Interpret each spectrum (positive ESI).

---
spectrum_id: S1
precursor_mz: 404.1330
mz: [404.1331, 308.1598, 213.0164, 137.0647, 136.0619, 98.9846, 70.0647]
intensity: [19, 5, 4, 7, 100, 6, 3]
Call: Tentatively B-Factor, CCCCOP(=O)(O)OC1C(CO)OC(n2cnc3c(N)ncnc32)C1O or a related isomer (C14H22N5O7P, [M+H]+). Likely class: Purine nucleotides. RT 205 s.
Chance of each structure for C14H22N5O7P [M+H]+: B-Factor, CCCCOP(=O)(O)OC1C(CO)OC(n2cnc3c(N)ncnc32)C1O, p=25%; none of these, p=75%

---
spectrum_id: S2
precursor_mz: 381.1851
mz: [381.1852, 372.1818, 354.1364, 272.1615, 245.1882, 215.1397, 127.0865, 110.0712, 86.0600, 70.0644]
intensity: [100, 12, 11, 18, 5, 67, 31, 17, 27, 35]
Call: Low-mass fragments fit 86.0600 C4H8NO+, 70.0644 C4H8N+. Commonly read as 70.0644 (proline immonium), though other structures fit. Tentative formulas, best first: C15H29N2O9+ (score 0.10, explains 84%). RT 211 s.

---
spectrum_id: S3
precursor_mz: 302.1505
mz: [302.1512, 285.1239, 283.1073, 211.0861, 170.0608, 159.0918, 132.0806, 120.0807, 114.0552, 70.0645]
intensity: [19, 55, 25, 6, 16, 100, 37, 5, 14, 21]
annotation: ["C16H20N3O3+ precursor", "C16H17N2O3+ loss of NH3", null, "C13H11N2O+ loss of C3H9NO2", "C11H8NO+", "C10H11N2+", "C9H10N+", "C8H10N+", "C5H8NO2+", "C4H8N+"]
Call: Likely trp-pro, NC(Cc1c[nH]c2ccccc12)C(=O)N1CCCC1C(=O)O or a close isomer (C16H19N3O3, [M+H]+). Likely class: Carboxylic acids and derivatives. RT 216 s.
Chance of each structure for C16H19N3O3 [M+H]+: trp-pro, NC(Cc1c[nH]c2ccccc12)C(=O)N1CCCC1C(=O)O, p=82%; none of these, p=18%

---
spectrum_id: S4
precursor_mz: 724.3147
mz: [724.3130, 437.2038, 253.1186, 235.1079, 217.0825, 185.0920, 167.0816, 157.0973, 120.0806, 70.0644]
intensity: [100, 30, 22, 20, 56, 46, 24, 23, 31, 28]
annotation: ["C31H46N7O13+ precursor", null, null, "C12H15N2O3+", null, "C8H13N2O3+", "C8H11N2O2+", "C7H13N2O2+", "C8H10N+", "C4H8N+"]
Call: Ion C31H46N7O13+, likely [M+H]+ of C31H45N7O13; structure open. RT 226 s.

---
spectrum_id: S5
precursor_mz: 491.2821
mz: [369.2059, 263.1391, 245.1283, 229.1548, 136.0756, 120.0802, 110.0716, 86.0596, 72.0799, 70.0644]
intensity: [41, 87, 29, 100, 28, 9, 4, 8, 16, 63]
annotation: ["C23H29O4+", "C14H19N2O3+", "C14H17N2O2+", "C11H21N2O3+", "C8H10NO+", "C8H10N+", "C5H8N3+", "C4H8NO+", "C4H10N+", "C4H8N+"]
Call: Ion C25H39N4O6+, likely [M+H]+ of C25H38N4O6; structure open. This scan alone may not settle the call. RT 229 s.
Chance of each structure for C25H38N4O6 [M+H]+: tyrosyl-l-valyl-l-prolyl-l-leucine, CC(C)CC(NC(=O)C1CCCN1C(=O)C(NC(=O)C(N)Cc1ccc(O)cc1)C(C)C)C(=O)O, p=13%; CCC(C)C(NC(=O)C1CCCN1C(=O)C(NC(=O)C(N)Cc1ccc(O)cc1)C(C)C)C(=O)O (in silico), p=4%; none of these, p=83%

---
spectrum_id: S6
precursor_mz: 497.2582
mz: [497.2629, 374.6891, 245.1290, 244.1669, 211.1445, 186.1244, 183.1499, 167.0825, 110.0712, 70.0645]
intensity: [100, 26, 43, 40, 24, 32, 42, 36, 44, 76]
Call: Low-mass fragments fit 70.0645 C4H8N+. Commonly read as 70.0645 (proline immonium), though other structures fit. RT 233 s.

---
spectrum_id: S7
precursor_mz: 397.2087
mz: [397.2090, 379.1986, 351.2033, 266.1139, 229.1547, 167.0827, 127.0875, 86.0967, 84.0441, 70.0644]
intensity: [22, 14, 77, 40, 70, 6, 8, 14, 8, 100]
annotation: ["C18H29N4O6+ precursor", "C18H27N4O5+ loss of H2O", "C17H27N4O4+ loss of CH2O2", "C12H16N3O4+", "C11H21N2O3+", "C8H11N2O2+", "C6H11N2O+", "C5H12N+", "C4H6NO+", "C4H8N+"]
Call: Ion C18H29N4O6+, likely [M+H]+ of C18H28N4O6; structure open. Likely class: Polypeptides. RT 241 s.
Chance of each structure for C18H28N4O6 [M+H]+: CCC(C)C(NC(=O)C1CCCN1C(=O)CNC(=O)C1CCC(=O)N1)C(=O)O (in silico), p=11%; CC(C)CC(NC(=O)C1CCCN1C(=O)CNC(=O)C1CCC(=O)N1)C(=O)O (in silico), p=3%; none of these, p=86%

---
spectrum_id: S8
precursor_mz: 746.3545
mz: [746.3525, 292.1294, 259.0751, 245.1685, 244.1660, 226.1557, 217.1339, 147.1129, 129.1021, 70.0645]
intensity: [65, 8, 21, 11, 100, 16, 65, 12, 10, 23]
annotation: ["C35H52N7O9S+ precursor", null, null, null, "C11H22N3O3+", "C11H20N3O2+", "C13H17N2O+", "C6H15N2O2+", "C6H13N2O+", "C4H8N+"]
Call: Ion C35H52N7O9S+, likely [M+H]+ of C35H51N7O9S; structure open. Likely class: Polypeptides. RT 241 s.
Chance of each structure for C35H51N7O9S [M+H]+: CS(=O)CCC(NC(=O)C1CCC(=O)N1)C(=O)N1CCCC1C(=O)NC(Cc1ccccc1)C(=O)N1CCCC1C(=O)NC(CCCCN)C(=O)O (in silico), p=20%; none of these, p=80%

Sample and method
Organism: Burkholderia dolosa
Acquired on: impact II
Time: 24 h
Medium: LB
Extract: solid-phase extraction
Strain: AU0645
Data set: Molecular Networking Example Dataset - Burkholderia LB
